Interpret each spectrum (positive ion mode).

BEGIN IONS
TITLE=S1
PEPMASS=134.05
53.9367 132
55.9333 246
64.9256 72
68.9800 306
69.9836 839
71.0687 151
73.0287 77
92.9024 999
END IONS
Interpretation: Likely inorganic or metal-containing ion. A better scan would help confirm this. (p = 0.78). Retention 0.9 min.

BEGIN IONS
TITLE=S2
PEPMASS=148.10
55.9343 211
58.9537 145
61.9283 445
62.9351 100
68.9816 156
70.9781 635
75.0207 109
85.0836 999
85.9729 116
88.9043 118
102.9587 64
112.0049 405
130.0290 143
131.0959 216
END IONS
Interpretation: Likely inorganic or metal-containing ion. A better scan would help confirm this. (p = 0.78). Retention 0.9 min.

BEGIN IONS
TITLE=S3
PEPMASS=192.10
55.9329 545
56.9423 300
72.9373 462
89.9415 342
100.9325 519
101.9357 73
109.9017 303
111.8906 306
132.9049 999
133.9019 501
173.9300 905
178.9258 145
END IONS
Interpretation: Likely inorganic or metal-containing ion. A better scan would help confirm this. (p = 0.78). Retention 0.9 min.

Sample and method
Sample origin: Mus musculus
MS platform: ABI Sciex 5600 TripleTOF
Preparation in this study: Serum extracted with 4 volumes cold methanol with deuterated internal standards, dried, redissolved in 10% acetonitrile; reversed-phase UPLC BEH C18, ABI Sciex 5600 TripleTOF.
Genotype: wild type
Material: serum
Treatment: none (chow diet)
Study: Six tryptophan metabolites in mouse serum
